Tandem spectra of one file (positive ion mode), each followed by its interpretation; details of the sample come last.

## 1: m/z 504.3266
263.047;23 [C13H12O4P+] 294.213;4 319.110;48 [C17H20O4P+] 375.172;100 [C21H28O4P+] 431.234;28 [C25H36O4P+ loss of C4H11N] 487.299;14 [C29H44O4P+ loss of NH3]
Assignment: Tentatively CC(C)(C)c1cc2c(c(C(C)(C)C)c1)OP(=O)(O)Oc1c(cc(C(C)(C)C)cc1C(C)(C)C)C2 (C29H43O4P, [M+NH4]+). Eluted at 7.0 min.
Structure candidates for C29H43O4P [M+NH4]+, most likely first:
  63% CC(C)(C)c1cc2c(c(C(C)(C)C)c1)OP(=O)(O)Oc1c(cc(C(C)(C)C)cc1C(C)(C)C)C2
  37% something else

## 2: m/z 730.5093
79.054;12 [C6H7+] 81.070;26 [C6H9+] 83.086;16 [C6H11+] 85.065;8 [C5H9O+] 89.060;9 91.054;9 [C7H7+] 93.070;17 [C7H9+] 95.086;34 [C7H11+] 97.101;39 [C7H13+] 105.070;12 [C8H9+] 107.086;22 [C8H11+] 109.101;30 [C8H13+] 119.086;12 [C9H11+] 121.101;18 123.080;9 123.117;11 [C9H15+] 125.096;66 131.086;8 133.101;10 135.081;10 135.117;11 [C10H15+] 147.117;13 149.096;11 153.091;12 [C9H13O2+] 161.133;11 [C12H17+] 171.102;15 [C9H15O3+] 171.117;7 [C13H15+] 189.113;41 [C9H17O4+] 227.128;100 [C12H19O4+] 245.138;10 [C12H21O5+] 397.220;19 415.234;26 [C21H35O8+] 489.359;12 507.367;36 [C30H51O6+] 659.448;17 677.466;26 [C39H65O9+ loss of 2 H2O + NH3]
Assignment: Tentative composition C39H72NO11+. Eluted at 7.1 min.

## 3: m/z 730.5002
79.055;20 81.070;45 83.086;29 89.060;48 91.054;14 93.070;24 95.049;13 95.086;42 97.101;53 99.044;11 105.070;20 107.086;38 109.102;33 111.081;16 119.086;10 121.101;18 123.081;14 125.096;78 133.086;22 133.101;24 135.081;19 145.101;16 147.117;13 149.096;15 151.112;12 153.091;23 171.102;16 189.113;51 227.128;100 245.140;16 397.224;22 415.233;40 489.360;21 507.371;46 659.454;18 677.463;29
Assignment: By mass alone: 171.102 C9H15O3+, 151.112 C10H15O+, 119.086 C9H11+, 111.081 C7H11O+, 109.102 C8H13+, 107.086 C8H11+, 105.070 C8H9+, 99.044 C5H7O2+, 97.101 C7H13+, 95.086 C7H11+, 95.049 C6H7O+, 93.070 C7H9+, 91.054 C7H7+, 89.060 C4H9O2+, 83.086 C6H11+, 81.070 C6H9+, 79.055 C6H7+. Possible markers: 89.060 (polyethylene glycol unit). Ranked ion formulas (unconfirmed): C39H73NO9P+ 0.14. Eluted at 7.0 min.

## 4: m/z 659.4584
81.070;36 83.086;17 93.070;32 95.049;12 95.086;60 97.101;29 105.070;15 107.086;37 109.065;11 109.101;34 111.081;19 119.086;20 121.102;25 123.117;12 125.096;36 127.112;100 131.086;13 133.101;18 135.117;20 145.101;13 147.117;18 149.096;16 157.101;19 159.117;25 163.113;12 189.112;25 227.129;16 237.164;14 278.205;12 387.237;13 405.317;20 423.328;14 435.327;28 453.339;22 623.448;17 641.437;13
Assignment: By mass alone: 163.113 C11H15O+, 159.117 C12H15+, 157.101 C12H13+, 135.117 C10H15+, 127.112 C8H15O+, 123.117 C9H15+, 119.086 C9H11+, 111.081 C7H11O+, 109.101 C8H13+, 107.086 C8H11+, 105.070 C8H9+, 97.101 C7H13+, 95.086 C7H11+, 93.070 C7H9+, 83.086 C6H11+, 81.070 C6H9+. Eluted at 7.0 min.

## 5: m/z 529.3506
81.070;11 [C6H9+] 93.070;9 [C7H9+] 95.086;17 [C7H11+] 105.070;8 [C8H9+] 107.086;13 [C8H11+] 109.101;11 [C8H13+] 119.086;28 [C9H11+] 121.101;12 133.101;19 135.117;14 [C10H15+] 145.101;9 147.117;19 159.117;21 [C12H15+] 161.133;13 [C12H17+] 163.075;7 [C10H11O2+] 163.112;14 [C11H15O+] 173.132;7 [C13H17+] 175.148;8 [C13H19+] 185.133;11 [C14H17+] 187.112;39 [C13H15O+] 187.148;7 [C14H19+] 189.128;10 [C13H17O+] 189.164;94 [C14H21+] 201.127;8 [C14H17O+] 201.164;7 [C15H21+] 203.180;19 [C15H23+] 205.123;19 [C13H17O2+] 219.138;36 [C14H19O2+] 247.133;8 [C15H19O3+] 255.175;9 [C18H23O+] 373.290;7 [C28H37+] 391.299;15 451.321;44 469.332;34 511.342;61 [C30H48NaO5+ loss of H2O] 529.352;100 [C30H50NaO6+ (precursor)]
Assignment: Tentative composition C30H50NaO6+. This scan alone may not settle the call. Eluted at 6.9 min.

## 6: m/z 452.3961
81.070;4 [C6H9+] 83.086;5 [C6H11+] 85.101;42 [C6H13+] 89.060;100 95.086;4 [C7H11+] 109.102;3 133.086;62 151.097;5 [C6H15O4+] 177.113;13 195.123;4 [C8H19O5+] 239.149;34 [C10H23O6+] 435.369;43 [C24H51O6+ loss of NH3]
Assignment: [M+NH4]+ of C24H50O6; probably CCCCCCCCCCCCCCOCCOCCOCCOCCOCCO or a near isomer. Eluted at 6.8 min.
Structure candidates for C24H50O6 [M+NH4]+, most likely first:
  72% CCCCCCCCCCCCCCOCCOCCOCCOCCOCCO
  28% something else

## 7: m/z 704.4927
79.054;13 [C6H7+] 81.070;34 [C6H9+] 83.086;27 [C6H11+] 91.054;8 [C7H7+] 93.070;17 [C7H9+] 95.086;26 [C7H11+] 97.101;57 [C7H13+] 107.086;33 [C8H11+] 109.065;9 [C7H9O+] 109.101;24 [C8H13+] 111.081;8 [C7H11O+] 119.086;13 [C9H11+] 121.101;22 123.081;11 123.117;7 [C9H15+] 124.076;9 125.096;86 127.112;7 [C8H15O+] 133.101;11 135.081;12 135.117;9 [C10H15+] 143.107;7 [C8H15O2+] 147.117;7 149.097;9 149.132;7 [C11H17+] 153.091;14 [C9H13O2+] 171.102;14 [C9H15O3+] 184.073;11 [C9H12O4+•] 189.113;65 [C9H17O4+] 227.128;100 [C12H19O4+] 245.138;16 [C12H21O5+] 397.223;36 415.234;40 [C21H35O8+] 481.354;37 [C28H49O6+] 633.437;7 [C37H61O8+ loss of H9NO3] 651.451;27 [C37H63O9+ loss of 2 H2O + NH3]
Assignment: C37H70NO11+; most likely C37H66O11 as [M+NH4]+. No structure assigned. This scan alone may not settle the call. Eluted at 6.8 min.

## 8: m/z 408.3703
81.070;12 [C6H9+] 83.086;5 [C6H11+] 85.101;45 [C6H13+] 89.060;100 93.070;6 [C7H9+] 95.086;8 [C7H11+] 107.070;4 [C4H11O3+] 109.101;5 [C8H13+] 119.086;3 121.102;3 133.086;39 133.101;5 151.096;6 [C6H15O4+] 177.112;10 195.123;46 [C8H19O5+] 292.197;4 372.300;4 391.343;50 [C22H47O5+ loss of NH3]
Assignment: [M+NH4]+ of C22H46O5; a weak lead is 2-[2-[2-(2-tetradecoxyethoxy)ethoxy]ethoxy]ethanol, CCCCCCCCCCCCCCOCCOCCOCCOCCO or something close to it. Eluted at 6.8 min.
Structure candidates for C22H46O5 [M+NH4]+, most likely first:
  67% 2-[2-[2-(2-tetradecoxyethoxy)ethoxy]ethoxy]ethanol, CCCCCCCCCCCCCCOCCOCCOCCOCCO
  33% something else

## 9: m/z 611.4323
79.055;31 [C6H7+] 81.070;100 [C6H9+] 83.086;35 [C6H11+] 93.070;51 [C7H9+] 95.086;92 [C7H11+] 105.070;49 [C8H9+] 107.086;81 [C8H11+] 109.101;79 [C8H13+] 119.086;49 [C9H11+] 121.065;37 [C8H9O+] 121.101;67 123.117;30 [C9H15+] 125.096;48 127.112;43 [C8H15O+] 133.102;45 135.080;54 135.117;54 [C10H15+] 137.096;28 [C9H13O+] 137.133;63 [C10H17+] 145.101;57 147.081;33 [C10H11O+] 147.117;35 149.096;36 157.101;34 [C12H13+] 159.117;40 [C12H15+] 161.096;29 [C11H13O+] 161.133;30 [C12H17+] 173.133;29 [C13H17+] 175.112;34 [C12H15O+] 189.127;35 [C13H17O+] 201.128;29 [C14H17O+] 215.143;45 [C15H19O+] 229.159;75 [C16H21O+] 241.159;34 [C17H21O+] 437.343;36 [C30H45O2+] 593.426;52
Assignment: Tentative composition C38H59O6+. This scan alone may not settle the call. Eluted at 7.0 min.

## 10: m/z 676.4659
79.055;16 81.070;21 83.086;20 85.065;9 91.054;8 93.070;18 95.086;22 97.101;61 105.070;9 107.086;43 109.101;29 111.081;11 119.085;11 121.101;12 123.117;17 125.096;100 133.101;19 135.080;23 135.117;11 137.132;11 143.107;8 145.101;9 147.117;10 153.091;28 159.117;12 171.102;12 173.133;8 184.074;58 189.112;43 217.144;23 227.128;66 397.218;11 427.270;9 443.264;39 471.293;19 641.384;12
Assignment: By mass alone: 173.133 C13H17+, 159.117 C12H15+, 143.107 C8H15O2+, 137.132 C10H17+, 135.117 C10H15+, 123.117 C9H15+, 119.085 C9H11+, 109.101 C8H13+, 107.086 C8H11+, 105.070 C8H9+, 97.101 C7H13+, 95.086 C7H11+, 93.070 C7H9+, 91.054 C7H7+, 85.065 C5H9O+, 83.086 C6H11+, 81.070 C6H9+, 79.055 C6H7+. Ranked ion formulas (unconfirmed): C35H66NO11+ 0.39. Eluted at 6.8 min.

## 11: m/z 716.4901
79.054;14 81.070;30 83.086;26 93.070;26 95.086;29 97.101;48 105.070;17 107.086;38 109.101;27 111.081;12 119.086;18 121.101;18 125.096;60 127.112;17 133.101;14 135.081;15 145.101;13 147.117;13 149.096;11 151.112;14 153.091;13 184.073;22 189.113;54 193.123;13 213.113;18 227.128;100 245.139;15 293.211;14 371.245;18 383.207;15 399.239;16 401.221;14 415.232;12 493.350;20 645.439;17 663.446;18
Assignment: By mass alone: 151.112 C10H15O+, 119.086 C9H11+, 109.101 C8H13+, 107.086 C8H11+, 105.070 C8H9+, 97.101 C7H13+, 95.086 C7H11+, 93.070 C7H9+, 83.086 C6H11+, 81.070 C6H9+, 79.054 C6H7+. Ranked ion formulas (unconfirmed): C45H66NO6+ 0.30. Eluted at 6.9 min.

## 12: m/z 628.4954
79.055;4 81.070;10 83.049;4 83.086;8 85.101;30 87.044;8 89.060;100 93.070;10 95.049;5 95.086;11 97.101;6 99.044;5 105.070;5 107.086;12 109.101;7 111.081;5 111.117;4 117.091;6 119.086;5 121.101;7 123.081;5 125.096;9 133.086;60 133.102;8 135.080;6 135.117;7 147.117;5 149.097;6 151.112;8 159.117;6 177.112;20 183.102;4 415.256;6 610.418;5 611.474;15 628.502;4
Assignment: By mass alone: 159.117 C12H15+, 135.117 C10H15+, 119.086 C9H11+, 109.101 C8H13+, 107.086 C8H11+, 97.101 C7H13+, 95.086 C7H11+, 95.049 C6H7O+, 93.070 C7H9+, 89.060 C4H9O2+, 87.044 C4H7O2+, 85.101 C6H13+, 83.086 C6H11+, 81.070 C6H9+. Possible markers: 89.060 (polyethylene glycol unit). Eluted at 6.8 min.

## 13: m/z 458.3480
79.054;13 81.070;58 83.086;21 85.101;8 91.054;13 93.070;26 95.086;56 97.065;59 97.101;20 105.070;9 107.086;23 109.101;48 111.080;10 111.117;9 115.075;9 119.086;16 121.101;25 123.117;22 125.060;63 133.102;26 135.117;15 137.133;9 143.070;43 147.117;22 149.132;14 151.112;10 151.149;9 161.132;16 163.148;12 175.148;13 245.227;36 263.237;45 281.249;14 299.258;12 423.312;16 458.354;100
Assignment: Losses from the precursor: H2O + NH3 to 423.312. Ranked ion formulas (unconfirmed): C25H48NO6+ 0.84. If C25H48NO6+: main product ions: 423.312 C25H43O5+, 299.258 C18H35O3+, 281.249 C18H33O2+, 263.237 C18H31O+, 245.227 C18H29+, 175.148 C13H19+, 163.148 C12H19+, 161.132 C12H17+, 151.149 C11H19+, 151.112 C10H15O+, 149.132 C11H17+, 143.070 C7H11O3+, 137.133 C10H17+, 135.117 C10H15+, 125.060 C7H9O2+, 123.117 C9H15+, 119.086 C9H11+, 115.075 C6H11O2+, 111.117 C8H15+, 111.080 C7H11O+, 109.101 C8H13+, 107.086 C8H11+, 105.070 C8H9+, 97.101 C7H13+, 97.065 C6H9O+, 95.086 C7H11+, 93.070 C7H9+, 91.054 C7H7+, 85.101 C6H13+, 83.086 C6H11+, 81.070 C6H9+, 79.054 C6H7+. Eluted at 6.9 min.

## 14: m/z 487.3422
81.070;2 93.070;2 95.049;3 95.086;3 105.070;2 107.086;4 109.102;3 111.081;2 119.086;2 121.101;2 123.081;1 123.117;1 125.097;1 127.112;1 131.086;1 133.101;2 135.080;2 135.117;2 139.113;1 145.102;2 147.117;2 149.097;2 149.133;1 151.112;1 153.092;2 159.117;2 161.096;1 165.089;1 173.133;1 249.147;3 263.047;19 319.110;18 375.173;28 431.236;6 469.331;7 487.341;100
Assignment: Losses from the precursor: H2O to 469.331. By mass alone: 159.117 C12H15+, 135.117 C10H15+, 119.086 C9H11+, 111.081 C7H11O+, 109.102 C8H13+, 107.086 C8H11+, 105.070 C8H9+, 95.086 C7H11+, 95.049 C6H7O+, 93.070 C7H9+, 81.070 C6H9+. Eluted at 7.0 min.

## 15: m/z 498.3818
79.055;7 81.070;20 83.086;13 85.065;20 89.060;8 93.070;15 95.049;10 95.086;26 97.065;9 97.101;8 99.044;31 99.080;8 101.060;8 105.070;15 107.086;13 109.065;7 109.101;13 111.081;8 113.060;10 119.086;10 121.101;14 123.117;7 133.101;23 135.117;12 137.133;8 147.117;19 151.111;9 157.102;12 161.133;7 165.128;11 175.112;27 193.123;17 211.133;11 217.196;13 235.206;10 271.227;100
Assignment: By mass alone: 165.128 C11H17O+, 161.133 C12H17+, 157.102 C12H13+, 137.133 C10H17+, 135.117 C10H15+, 123.117 C9H15+, 119.086 C9H11+, 113.060 C6H9O2+, 109.101 C8H13+, 107.086 C8H11+, 105.070 C8H9+, 101.060 C5H9O2+, 97.101 C7H13+, 95.086 C7H11+, 93.070 C7H9+, 89.060 C4H9O2+, 83.086 C6H11+, 81.070 C6H9+, 79.055 C6H7+. Ranked ion formulas (unconfirmed): C28H52NO6+ 0.46. Eluted at 6.9 min.

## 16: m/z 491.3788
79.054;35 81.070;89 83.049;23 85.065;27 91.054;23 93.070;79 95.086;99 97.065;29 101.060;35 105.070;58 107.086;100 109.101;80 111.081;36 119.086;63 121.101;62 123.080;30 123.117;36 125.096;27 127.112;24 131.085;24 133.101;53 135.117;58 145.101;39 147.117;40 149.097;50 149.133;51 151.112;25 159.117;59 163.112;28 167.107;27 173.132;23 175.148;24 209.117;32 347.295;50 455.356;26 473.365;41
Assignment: By mass alone: 173.132 C13H17+, 167.107 C10H15O2+, 159.117 C12H15+, 151.112 C10H15O+, 149.133 C11H17+, 135.117 C10H15+, 123.117 C9H15+, 119.086 C9H11+, 111.081 C7H11O+, 109.101 C8H13+, 107.086 C8H11+, 105.070 C8H9+, 101.060 C5H9O2+, 97.065 C6H9O+, 95.086 C7H11+, 93.070 C7H9+, 91.054 C7H7+, 85.065 C5H9O+, 81.070 C6H9+, 79.054 C6H7+. Possible markers: 91.054 (benzyl or tropylium). Ranked ion formulas (unconfirmed): C27H55O5S+ 0.18. Eluted at 7.1 min.

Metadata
Acquired on: Q Exactive
Sample: run type: blank
Data set: Homechem LCMS data
